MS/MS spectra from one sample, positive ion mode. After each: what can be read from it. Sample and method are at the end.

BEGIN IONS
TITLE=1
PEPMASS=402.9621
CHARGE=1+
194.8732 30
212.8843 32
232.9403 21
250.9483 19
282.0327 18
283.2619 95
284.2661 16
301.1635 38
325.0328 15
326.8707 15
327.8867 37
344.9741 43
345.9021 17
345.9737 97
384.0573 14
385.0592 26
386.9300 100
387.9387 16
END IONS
Likely inorganic or metal-containing ion. Eluted at 6.3 min.

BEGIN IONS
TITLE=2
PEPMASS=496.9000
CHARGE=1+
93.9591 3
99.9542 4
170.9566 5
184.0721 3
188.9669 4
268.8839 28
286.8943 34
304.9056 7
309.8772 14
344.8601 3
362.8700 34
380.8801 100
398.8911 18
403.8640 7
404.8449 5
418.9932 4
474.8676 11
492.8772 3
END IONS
Likely inorganic or metal-containing ion. Eluted at 6.6 min.

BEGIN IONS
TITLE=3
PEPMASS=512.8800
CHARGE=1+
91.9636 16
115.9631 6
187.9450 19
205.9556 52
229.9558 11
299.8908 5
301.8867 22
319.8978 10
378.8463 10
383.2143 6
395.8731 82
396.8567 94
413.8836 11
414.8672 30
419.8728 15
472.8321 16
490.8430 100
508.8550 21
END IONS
Likely inorganic or metal-containing ion. Eluted at 6.6 min.

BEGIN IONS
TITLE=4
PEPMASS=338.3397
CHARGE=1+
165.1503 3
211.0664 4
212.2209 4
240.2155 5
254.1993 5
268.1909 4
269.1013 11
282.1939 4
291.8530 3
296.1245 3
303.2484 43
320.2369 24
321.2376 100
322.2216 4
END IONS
Tentative composition C22H44NO+. This scan alone may not settle the call. Much of the strong signal is not assigned to this ion. Eluted at 7.7 min.

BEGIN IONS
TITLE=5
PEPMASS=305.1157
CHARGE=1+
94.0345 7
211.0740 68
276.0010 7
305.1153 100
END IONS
Tentative composition C20H17O3+. This scan alone may not settle the call. Eluted at 9.2 min.
Peak assignments: m/z 305.1153 C20H17O3+ precursor; m/z 211.0740 C14H11O2+ (loss of C6H6O)

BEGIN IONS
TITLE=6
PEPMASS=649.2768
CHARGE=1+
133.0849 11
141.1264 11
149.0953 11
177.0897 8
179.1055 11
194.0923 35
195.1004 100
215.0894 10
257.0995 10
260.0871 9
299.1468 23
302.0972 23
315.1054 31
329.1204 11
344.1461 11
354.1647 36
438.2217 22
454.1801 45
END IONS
Formula candidates: C40H41O8+ (score 0.11, explains 100%). Eluted at 9.7 min.

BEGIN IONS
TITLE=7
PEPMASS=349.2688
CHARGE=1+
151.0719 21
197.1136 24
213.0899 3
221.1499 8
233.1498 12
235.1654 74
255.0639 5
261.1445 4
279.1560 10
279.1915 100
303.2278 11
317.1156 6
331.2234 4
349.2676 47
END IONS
Formula candidates: C20H38NaO3+ (score 0.10, explains 66%). Losses from the precursor: C2H6O to 303.2278. Eluted at 9.8 min.

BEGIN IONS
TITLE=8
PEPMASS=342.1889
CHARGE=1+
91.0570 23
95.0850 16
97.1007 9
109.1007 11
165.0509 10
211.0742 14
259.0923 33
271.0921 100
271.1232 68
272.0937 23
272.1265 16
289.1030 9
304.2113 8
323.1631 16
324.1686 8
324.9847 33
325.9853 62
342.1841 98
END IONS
Small ions: 97.1007 C7H13+. Eluted at 9.8 min.

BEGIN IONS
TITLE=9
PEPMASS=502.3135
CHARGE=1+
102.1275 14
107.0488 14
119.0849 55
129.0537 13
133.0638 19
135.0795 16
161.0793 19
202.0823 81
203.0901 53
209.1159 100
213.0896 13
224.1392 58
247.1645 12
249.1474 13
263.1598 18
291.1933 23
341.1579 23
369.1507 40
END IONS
Tentative composition C29H44NO6+. Eluted at 9.9 min.
Peak assignments: m/z 291.1933 C18H27O3+; m/z 249.1474 C15H21O3+; m/z 213.0896 C14H13O2+; m/z 209.1159 C12H17O3+; m/z 203.0901 C9H15O5+; m/z 161.0793 C7H13O4+; m/z 135.0795 C9H11O+; m/z 133.0638 C9H9O+; m/z 129.0537 C6H9O3+; m/z 119.0849 C9H11+; m/z 107.0488 C7H7O+

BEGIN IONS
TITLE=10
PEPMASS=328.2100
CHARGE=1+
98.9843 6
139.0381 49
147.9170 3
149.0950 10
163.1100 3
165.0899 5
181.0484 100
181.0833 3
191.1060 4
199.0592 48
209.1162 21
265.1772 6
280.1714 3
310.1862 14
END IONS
C17H30NO5+; most likely C17H26O5 as [M+NH4]+. No structure assigned. Eluted at 10.2 min.
Peak assignments: m/z 265.1772 C16H25O3+ (loss of CH5NO2); m/z 209.1162 C12H17O3+; m/z 199.0592 C9H11O5+; m/z 165.0899 C10H13O2+; m/z 149.0950 C10H13O+; m/z 139.0381 C7H7O3+

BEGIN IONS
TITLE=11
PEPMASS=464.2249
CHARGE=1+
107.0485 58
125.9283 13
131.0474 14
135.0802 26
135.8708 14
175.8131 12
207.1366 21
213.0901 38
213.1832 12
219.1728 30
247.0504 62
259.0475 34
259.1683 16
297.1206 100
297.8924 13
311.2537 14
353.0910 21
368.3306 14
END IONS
Tentative composition C24H34NO8+. Another ion of the same compound would help confirm this. Eluted at 10.2 min.
Peak assignments: m/z 259.1683 C17H23O2+; m/z 219.1728 C15H23O+; m/z 213.1832 C13H25O2+; m/z 213.0901 C14H13O2+; m/z 207.1366 C13H19O2+; m/z 135.0802 C9H11O+; m/z 131.0474 C9H7O+; m/z 107.0485 C7H7O+

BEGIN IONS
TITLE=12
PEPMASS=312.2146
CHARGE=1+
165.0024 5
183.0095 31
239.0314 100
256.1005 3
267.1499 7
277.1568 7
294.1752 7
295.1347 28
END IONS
Tentative composition C17H30NO4+. Much of the strong signal is not assigned to this ion. Eluted at 10.3 min.

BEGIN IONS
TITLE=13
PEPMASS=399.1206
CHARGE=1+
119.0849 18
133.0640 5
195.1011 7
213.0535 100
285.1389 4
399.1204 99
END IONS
Tentative composition C25H19O5+. Likely class: Benzene and substituted derivatives. Eluted at 10.4 min.
Possible structures for C25H18O5 [M+H]+ (probability): 0.24 bis[4-(4-hydroxyphenoxy)phenyl]methanone, O=C(c1ccc(Oc2ccc(O)cc2)cc1)c1ccc(Oc2ccc(O)cc2)cc1; 0.09 bis[4-hydroxy-2-(4-hydroxyphenyl)phenyl]methanone, O=C(c1ccc(O)cc1-c1ccc(O)cc1)c1ccc(O)cc1-c1ccc(O)cc1; 0.07 bis[4-(3-hydroxyphenoxy)phenyl]methanone, O=C(c1ccc(Oc2cccc(O)c2)cc1)c1ccc(Oc2cccc(O)c2)cc1; 0.05 bis[4-(2-hydroxyphenoxy)phenyl]methanone, O=C(c1ccc(Oc2ccccc2O)cc1)c1ccc(Oc2ccccc2O)cc1; 0.04 bis[3-hydroxy-2-(4-hydroxyphenyl)phenyl]methanone, O=C(c1cccc(O)c1-c1ccc(O)cc1)c1cccc(O)c1-c1ccc(O)cc1; 0.51 not listed
Peak assignments: m/z 399.1204 C25H19O5+ precursor; m/z 213.0535 C13H9O3+; m/z 133.0640 C9H9O+; m/z 119.0849 C9H11+

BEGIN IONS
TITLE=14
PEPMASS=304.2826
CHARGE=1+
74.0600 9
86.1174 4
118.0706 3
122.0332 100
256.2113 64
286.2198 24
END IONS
Tentative composition C17H38NO3+. This scan alone may not settle the call. Much of the strong signal is not assigned to this ion. Eluted at 13.8 min.

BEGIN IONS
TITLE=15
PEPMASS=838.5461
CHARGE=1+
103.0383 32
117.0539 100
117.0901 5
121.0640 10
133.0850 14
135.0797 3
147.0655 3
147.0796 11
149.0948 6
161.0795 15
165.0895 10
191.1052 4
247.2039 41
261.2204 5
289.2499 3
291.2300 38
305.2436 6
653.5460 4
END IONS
[M+NH4]+ of C42H76O15; a weak lead is CCCCCCCCCc1ccc(OCCOCCOCCOCCOCCOCCOCCOCCOCCOCCOCCOCCOCC(=O)OC)cc1 or something close to it. Eluted at 15.9 min.
Possible structures for C42H76O15 [M+NH4]+ (probability): 0.38 CCCCCCCCCc1ccc(OCCOCCOCCOCCOCCOCCOCCOCCOCCOCCOCCOCCOCC(=O)OC)cc1; 0.18 CCCCCCCCCc1ccc(OCCOCCOCCOCCOCCOCCOCCOCCOCCOCCOCCOCCOCCC(=O)O)cc1; 0.44 not listed
Peak assignments: m/z 305.2436 C20H33O2+; m/z 291.2300 C19H31O2+; m/z 261.2204 C18H29O+; m/z 247.2039 C17H27O+; m/z 191.1052 C12H15O2+; m/z 165.0895 C10H13O2+; m/z 161.0795 C7H13O4+; m/z 149.0948 C10H13O+; m/z 147.0796 C10H11O+; m/z 133.0850 C6H13O3+; m/z 121.0640 C8H9O+; m/z 117.0901 C6H13O2+; m/z 117.0539 C5H9O3+; m/z 103.0383 C4H7O3+

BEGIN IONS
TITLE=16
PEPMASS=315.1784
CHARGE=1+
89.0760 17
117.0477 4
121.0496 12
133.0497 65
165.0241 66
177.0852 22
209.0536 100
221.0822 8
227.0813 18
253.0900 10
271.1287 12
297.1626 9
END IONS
Composition C16H27O6+; not identified further. This scan alone may not settle the call. Much of the strong signal is not assigned to this ion. Eluted at 16.1 min.

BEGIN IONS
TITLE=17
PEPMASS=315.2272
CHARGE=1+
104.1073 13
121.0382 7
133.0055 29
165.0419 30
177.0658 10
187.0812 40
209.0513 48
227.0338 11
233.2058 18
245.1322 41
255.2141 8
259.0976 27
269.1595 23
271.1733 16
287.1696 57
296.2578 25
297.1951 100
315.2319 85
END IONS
Tentative composition C19H32NaO2+. This scan alone may not settle the call. Eluted at 17.2 min.

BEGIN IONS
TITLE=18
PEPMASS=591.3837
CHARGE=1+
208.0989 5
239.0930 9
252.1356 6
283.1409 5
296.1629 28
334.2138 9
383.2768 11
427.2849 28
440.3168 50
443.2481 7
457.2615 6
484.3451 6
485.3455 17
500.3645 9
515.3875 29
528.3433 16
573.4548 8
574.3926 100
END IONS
Tentative composition C29H60KO9+. Another ion of the same compound would help confirm this. Much of the strong signal is not assigned to this ion. Eluted at 17.9 min.

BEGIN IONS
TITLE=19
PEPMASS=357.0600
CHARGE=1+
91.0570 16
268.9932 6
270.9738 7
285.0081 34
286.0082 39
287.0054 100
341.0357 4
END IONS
Likely inorganic or metal-containing ion. This scan alone may not settle the call. Eluted at 19.7 min.

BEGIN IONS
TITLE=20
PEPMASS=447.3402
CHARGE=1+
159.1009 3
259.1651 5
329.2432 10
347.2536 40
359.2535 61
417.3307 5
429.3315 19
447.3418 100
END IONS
Tentative composition C26H48NaO4+. This scan alone may not settle the call. Eluted at 19.7 min.
Peak assignments: m/z 447.3418 C26H48NaO4+ precursor; m/z 429.3315 C26H46NaO3+ (loss of H2O); m/z 417.3307 C25H46NaO3+ (loss of CH2O); m/z 359.2535 C21H36NaO3+ (loss of C5H12O); m/z 347.2536 C20H36NaO3+; m/z 329.2432 C20H34NaO2+; m/z 259.1651 C15H24NaO2+; m/z 159.1009 C8H15O3+

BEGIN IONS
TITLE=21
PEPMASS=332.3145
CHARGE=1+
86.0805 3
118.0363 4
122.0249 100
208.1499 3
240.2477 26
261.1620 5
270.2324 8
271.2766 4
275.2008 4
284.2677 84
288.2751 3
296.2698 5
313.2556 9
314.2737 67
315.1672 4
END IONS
Tentative composition C19H42NO3+. This scan alone may not settle the call. Eluted at 20.7 min.

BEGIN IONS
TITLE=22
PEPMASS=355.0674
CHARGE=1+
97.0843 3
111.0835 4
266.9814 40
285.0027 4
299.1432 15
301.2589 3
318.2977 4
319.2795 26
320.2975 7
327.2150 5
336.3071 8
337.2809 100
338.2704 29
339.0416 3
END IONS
Likely siloxane background ion. This scan alone may not settle the call. Eluted at 20.7 min.

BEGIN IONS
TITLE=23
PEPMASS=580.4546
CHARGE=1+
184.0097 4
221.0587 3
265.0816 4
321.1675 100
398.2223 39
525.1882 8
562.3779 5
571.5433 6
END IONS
Tentative composition C34H62NO6+. Much of the strong signal is not assigned to this ion. Eluted at 20.8 min.

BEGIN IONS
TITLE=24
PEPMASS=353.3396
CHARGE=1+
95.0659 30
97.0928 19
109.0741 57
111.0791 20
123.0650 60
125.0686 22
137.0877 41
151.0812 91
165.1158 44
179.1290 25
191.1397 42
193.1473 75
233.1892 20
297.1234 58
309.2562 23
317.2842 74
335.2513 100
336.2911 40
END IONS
Composition C23H45O2+; not identified further. This scan alone may not settle the call. Much of the strong signal is not assigned to this ion. Eluted at 20.8 min.

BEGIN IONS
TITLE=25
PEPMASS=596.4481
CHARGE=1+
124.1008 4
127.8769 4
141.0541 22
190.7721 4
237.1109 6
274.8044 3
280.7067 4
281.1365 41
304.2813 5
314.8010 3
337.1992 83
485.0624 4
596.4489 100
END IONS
Formula candidates: C34H62NO7+ (score 0.40, explains 65%); C32H63NNaO7+ (score 0.09, explains 65%). Eluted at 20.9 min.

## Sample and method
Organism or sample type: Homo sapiens
Acquired on: LTQ Orbitrap Velos
Study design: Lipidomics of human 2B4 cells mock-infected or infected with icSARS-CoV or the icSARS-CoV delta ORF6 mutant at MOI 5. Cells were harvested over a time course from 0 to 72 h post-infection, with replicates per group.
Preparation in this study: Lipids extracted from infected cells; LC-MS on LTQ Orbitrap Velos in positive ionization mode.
Time: 12 h post-infection
Dose: MOI 5
Strain: 2B4
Method: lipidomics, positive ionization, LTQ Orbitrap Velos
Treatment: mock infection
Material: cells
Data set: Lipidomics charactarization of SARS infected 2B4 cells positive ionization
